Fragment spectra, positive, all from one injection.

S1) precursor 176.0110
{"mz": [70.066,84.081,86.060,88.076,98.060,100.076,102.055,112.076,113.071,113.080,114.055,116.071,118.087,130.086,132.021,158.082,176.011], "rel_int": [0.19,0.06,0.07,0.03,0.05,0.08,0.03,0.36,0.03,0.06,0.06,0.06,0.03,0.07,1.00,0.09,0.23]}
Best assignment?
Tentative composition C7H7KNO2+. This ion alone may not settle the call. Estimated probability 0.66. RT = 1.2 min.
Peak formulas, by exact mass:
- 132.021 = C6H7KN+ (CO2 lost)
- 176.011 = C7H7KNO2+ (precursor)

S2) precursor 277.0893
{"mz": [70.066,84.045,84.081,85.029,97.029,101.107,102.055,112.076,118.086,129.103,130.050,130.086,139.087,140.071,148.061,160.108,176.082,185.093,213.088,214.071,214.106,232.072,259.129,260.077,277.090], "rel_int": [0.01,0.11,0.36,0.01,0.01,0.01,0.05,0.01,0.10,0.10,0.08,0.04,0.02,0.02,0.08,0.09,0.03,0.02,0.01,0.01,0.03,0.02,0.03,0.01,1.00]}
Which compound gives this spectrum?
Small ions: 139.087 C7H11N2O+, 130.086 C6H12NO2+, 130.050 C5H8NO3+, 129.103 C6H13N2O+, 118.086 C5H12NO2+, 102.055 C4H8NO2+, 84.081 C5H10N+, 84.045 C4H6NO+. RT = 1.2 min

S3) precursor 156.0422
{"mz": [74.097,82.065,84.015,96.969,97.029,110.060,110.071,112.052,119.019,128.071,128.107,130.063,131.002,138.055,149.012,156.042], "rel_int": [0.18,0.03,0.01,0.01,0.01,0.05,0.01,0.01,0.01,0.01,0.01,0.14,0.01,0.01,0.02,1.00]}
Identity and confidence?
Unassigned. RT = 1.3 min

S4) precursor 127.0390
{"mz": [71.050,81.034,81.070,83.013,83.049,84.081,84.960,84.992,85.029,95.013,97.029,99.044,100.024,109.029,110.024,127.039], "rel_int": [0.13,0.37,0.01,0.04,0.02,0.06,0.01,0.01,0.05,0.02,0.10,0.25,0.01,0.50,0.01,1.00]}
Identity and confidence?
Neutral losses: H2O to 109.029, CO to 99.044, CH2O to 97.029, CH2O2 to 81.034. Small ions: 109.029 C6H5O2+, 99.044 C5H7O2+, 97.029 C5H5O2+, 85.029 C4H5O2+, 83.013 C4H3O2+, 81.034 C5H5O+, 71.050 C4H7O+. RT = 1.3 min

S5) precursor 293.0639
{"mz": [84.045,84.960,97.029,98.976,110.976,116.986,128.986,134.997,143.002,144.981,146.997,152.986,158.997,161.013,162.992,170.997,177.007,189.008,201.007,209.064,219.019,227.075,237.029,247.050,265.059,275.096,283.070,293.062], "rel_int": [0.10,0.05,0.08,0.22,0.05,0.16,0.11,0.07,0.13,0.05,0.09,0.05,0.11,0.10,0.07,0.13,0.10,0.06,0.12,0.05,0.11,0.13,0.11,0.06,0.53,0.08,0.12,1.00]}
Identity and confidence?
Small ions: 97.029 C5H5O2+, 84.045 C4H6NO+. RT = 1.5 min

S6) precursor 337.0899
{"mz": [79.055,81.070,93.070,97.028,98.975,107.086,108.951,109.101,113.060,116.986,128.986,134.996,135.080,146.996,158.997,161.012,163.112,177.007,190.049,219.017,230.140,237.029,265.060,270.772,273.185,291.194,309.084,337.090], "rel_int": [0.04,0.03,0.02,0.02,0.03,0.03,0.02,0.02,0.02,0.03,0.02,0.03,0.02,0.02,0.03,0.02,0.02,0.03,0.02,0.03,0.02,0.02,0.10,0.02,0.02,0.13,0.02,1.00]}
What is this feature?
Tentative composition C14H18NaO8+. This ion alone may not settle the call. RT = 1.5 min

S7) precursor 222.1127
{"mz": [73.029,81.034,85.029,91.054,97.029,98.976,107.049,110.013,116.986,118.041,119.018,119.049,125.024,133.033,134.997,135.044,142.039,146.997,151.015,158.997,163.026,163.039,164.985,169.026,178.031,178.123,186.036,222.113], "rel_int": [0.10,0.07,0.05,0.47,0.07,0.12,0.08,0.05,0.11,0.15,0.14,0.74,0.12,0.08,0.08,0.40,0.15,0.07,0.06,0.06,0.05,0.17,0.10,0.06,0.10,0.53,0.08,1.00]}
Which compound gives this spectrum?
Likely formula C12H15NO3 ([M+H]+, ion C12H16NO3+). Estimated probability 0.82. RT = 1.6 min.
Peak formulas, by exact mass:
- 73.029 = C3H5O2+ (C9H11NO lost)
- 81.034 = C5H5O+ (C7H11NO2 lost)
- 85.029 = C4H5O2+ (C8H11NO lost)
- 91.054 = C7H7+ (C5H9NO3 lost)
- 97.029 = C5H5O2+ (C7H11NO lost)
- 107.049 = C7H7O+ (C5H9NO2 lost)
- 118.041 = C8H6O+•
- 119.049 = C8H7O+ (C4H9NO2 lost)
- 125.024 = C6H5O3+ (C6H11N lost)
- 135.044 = C8H7O2+ (C4H9NO lost)
- 163.039 = C9H7O3+ (C3H9N lost)
- 178.123 = C11H16NO+ (CO2 lost)
- 222.113 = C12H16NO3+ (precursor)

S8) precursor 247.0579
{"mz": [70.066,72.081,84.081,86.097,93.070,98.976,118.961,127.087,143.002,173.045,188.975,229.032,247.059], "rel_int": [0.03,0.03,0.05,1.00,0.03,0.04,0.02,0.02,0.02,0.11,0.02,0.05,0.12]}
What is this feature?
Small ions: 86.097 C5H12N+, 84.081 C5H10N+. Tentative formulas, best first: C9H15N2O2S2+ (score 0.09, explains 72%). RT = 1.8 min

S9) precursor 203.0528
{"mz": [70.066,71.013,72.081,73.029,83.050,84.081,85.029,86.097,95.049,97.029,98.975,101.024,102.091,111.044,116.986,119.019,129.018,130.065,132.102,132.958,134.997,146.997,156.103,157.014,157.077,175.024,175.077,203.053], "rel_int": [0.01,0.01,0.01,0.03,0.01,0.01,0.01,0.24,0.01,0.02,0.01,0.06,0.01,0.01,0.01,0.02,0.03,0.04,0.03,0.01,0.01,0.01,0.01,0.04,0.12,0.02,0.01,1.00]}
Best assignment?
Small ions: 157.077 C10H9N2+, 157.014 C6H5O5+, 130.065 C9H8N+, 73.029 C3H5O2+. RT = 1.8 min

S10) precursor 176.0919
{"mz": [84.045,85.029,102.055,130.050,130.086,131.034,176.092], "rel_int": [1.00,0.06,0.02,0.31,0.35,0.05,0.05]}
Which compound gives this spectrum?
Likely Poly(gamma-ethyl L-glutamate), CCOC(=O)CCC(N)C(=O)O (C7H13NO4, [M+H]+). Class: Carboxylic acids and derivatives. Estimated probability 0.77. RT = 1.9 min.
Peak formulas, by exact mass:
- 84.045 = C4H6NO+ (C3H8O3 lost)
- 85.029 = C4H5O2+ (C3H9NO2 lost)
- 130.050 = C5H8NO3+ (C2H6O lost)
- 130.086 = C6H12NO2+ (CH2O2 lost)
- 131.034 = C5H7O4+ (C2H7N lost)
- 176.092 = C7H14NO4+ (precursor)
Possible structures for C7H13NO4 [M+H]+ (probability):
- Poly(gamma-ethyl L-glutamate), CCOC(=O)CCC(N)C(=O)O, p=77%
- other, p=23%

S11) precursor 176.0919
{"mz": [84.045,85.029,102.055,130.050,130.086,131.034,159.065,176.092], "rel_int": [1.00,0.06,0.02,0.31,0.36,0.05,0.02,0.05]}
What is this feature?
Likely Poly(gamma-ethyl L-glutamate), CCOC(=O)CCC(N)C(=O)O (C7H13NO4, [M+H]+). Class: Carboxylic acids and derivatives. Estimated probability 0.77. RT = 2.0 min.
Peak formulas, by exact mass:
- 84.045 = C4H6NO+ (C3H8O3 lost)
- 85.029 = C4H5O2+ (C3H9NO2 lost)
- 130.050 = C5H8NO3+ (C2H6O lost)
- 130.086 = C6H12NO2+ (CH2O2 lost)
- 131.034 = C5H7O4+ (C2H7N lost)
- 176.092 = C7H14NO4+ (precursor)
Possible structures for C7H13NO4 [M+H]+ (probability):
- Poly(gamma-ethyl L-glutamate), CCOC(=O)CCC(N)C(=O)O, p=77%
- other, p=23%

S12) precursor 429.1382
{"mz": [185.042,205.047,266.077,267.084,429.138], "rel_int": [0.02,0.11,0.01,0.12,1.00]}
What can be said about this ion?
[M+Na]+ of C17H26O11; a weak lead is COc1cc(C(O)C(O)CO)cc(OC)c1OC1OC(CO)C(O)C(O)C1O or something close to it. Class: Organooxygen compounds. Estimated probability 0.69. RT = 2.2 min.
Peak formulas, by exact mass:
- 185.042 = C6H10NaO5+
- 205.047 = C9H10NaO4+
- 266.077 = C11H15NaO6+•
- 267.084 = C11H16NaO6+ (C6H10O5 lost)
- 429.138 = C17H26NaO11+ (precursor)
Possible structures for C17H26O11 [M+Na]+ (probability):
- COc1cc(C(O)C(O)CO)cc(OC)c1OC1OC(CO)C(O)C(O)C1O, p=69%
- other, p=31%

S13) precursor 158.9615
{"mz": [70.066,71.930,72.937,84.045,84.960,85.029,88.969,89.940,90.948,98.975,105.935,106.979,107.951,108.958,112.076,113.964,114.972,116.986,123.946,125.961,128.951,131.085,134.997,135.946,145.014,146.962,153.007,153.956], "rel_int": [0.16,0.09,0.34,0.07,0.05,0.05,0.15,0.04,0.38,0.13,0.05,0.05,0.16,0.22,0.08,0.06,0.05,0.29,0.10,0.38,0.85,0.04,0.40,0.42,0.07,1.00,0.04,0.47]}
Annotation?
Reads as inorganic or metal-containing ion. Estimated probability 0.80. RT = 2.2 min

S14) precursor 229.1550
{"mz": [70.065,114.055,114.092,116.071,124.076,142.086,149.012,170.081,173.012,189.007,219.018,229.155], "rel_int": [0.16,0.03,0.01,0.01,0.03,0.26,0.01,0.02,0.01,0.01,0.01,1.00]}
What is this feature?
Tentatively Tmap, CC(C(=O)N1CCCC1C(=O)[O-])[N+](C)(C)C (C11H21N2O3, [M]+). Class: Carboxylic acids and derivatives. Estimated probability 0.69. RT = 2.3 min.
Peak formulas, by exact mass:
- 70.065 = C4H8N+ (C7H13NO3 lost)
- 114.055 = C5H8NO2+ (C6H13NO lost)
- 114.092 = C6H12NO+ (C5H9NO2 lost)
- 124.076 = C7H10NO+ (C4H11NO2 lost)
- 142.086 = C7H12NO2+ (C4H9NO lost)
- 170.081 = C8H12NO3+ (C3H9N lost)
- 229.155 = C11H21N2O3+ (precursor)
Possible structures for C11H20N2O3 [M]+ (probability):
- Tmap, CC(C(=O)N1CCCC1C(=O)[O-])[N+](C)(C)C, p=69%
- other, p=31%

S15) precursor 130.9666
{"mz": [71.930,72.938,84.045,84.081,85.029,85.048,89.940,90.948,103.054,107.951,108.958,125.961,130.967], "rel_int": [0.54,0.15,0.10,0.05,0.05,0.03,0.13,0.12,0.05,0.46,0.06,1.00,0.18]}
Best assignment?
Reads as inorganic or metal-containing ion. Estimated probability 0.80. RT = 2.3 min

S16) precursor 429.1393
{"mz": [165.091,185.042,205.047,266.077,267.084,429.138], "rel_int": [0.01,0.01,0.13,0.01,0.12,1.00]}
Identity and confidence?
[M+Na]+ of C17H26O11; a weak lead is COc1cc(C(O)C(O)CO)cc(OC)c1OC1OC(CO)C(O)C(O)C1O or something close to it. Class: Organooxygen compounds. Estimated probability 0.69. RT = 2.3 min.
Peak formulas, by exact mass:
- 165.091 = C10H13O2+
- 185.042 = C6H10NaO5+
- 205.047 = C9H10NaO4+
- 267.084 = C11H16NaO6+ (C6H10O5 lost)
- 429.138 = C17H26NaO11+ (precursor)
Possible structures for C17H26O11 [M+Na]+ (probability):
- COc1cc(C(O)C(O)CO)cc(OC)c1OC1OC(CO)C(O)C(O)C1O, p=69%
- other, p=31%

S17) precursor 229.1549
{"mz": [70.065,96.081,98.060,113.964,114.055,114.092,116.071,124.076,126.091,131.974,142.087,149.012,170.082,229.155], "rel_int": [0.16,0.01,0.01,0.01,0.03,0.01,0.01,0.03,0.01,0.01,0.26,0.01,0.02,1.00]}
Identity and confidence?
Tentatively Tmap, CC(C(=O)N1CCCC1C(=O)[O-])[N+](C)(C)C (C11H21N2O3, [M]+). Estimated probability 0.69. RT = 2.4 min.
Peak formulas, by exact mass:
- 70.065 = C4H8N+ (C7H13NO3 lost)
- 114.055 = C5H8NO2+ (C6H13NO lost)
- 114.092 = C6H12NO+ (C5H9NO2 lost)
- 124.076 = C7H10NO+ (C4H11NO2 lost)
- 142.087 = C7H12NO2+ (C4H9NO lost)
- 170.082 = C8H12NO3+ (C3H9N lost)
- 229.155 = C11H21N2O3+ (precursor)
Possible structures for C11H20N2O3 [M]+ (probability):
- Tmap, CC(C(=O)N1CCCC1C(=O)[O-])[N+](C)(C)C, p=69%
- other, p=31%

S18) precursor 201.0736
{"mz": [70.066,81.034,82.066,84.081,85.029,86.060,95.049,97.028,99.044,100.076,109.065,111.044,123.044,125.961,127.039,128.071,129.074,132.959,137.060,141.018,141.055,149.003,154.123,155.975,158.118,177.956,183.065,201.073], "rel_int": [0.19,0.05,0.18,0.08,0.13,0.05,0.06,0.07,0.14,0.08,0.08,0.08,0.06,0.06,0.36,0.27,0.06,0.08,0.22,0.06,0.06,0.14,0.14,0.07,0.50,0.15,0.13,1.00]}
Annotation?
Reads as inorganic or metal-containing ion. A better scan would help confirm this. Estimated probability 0.78. RT = 2.4 min

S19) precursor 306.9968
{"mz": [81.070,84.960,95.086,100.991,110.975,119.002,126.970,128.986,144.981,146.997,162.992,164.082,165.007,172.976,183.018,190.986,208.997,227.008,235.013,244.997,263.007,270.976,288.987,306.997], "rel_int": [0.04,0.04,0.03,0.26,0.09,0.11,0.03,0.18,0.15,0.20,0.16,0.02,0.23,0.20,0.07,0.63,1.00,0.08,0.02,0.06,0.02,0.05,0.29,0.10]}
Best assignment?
Probably not a sample metabolite as such: calcium adduct ion, CaC8H11O10+. Estimated probability 0.92. RT = 2.4 min

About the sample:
Organism listed for the study: Solanum lycopersicum
MS platform: Q Exactive
Sample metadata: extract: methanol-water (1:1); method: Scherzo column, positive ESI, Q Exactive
Project: Tomato Endophyte Positive Mode
MassIVE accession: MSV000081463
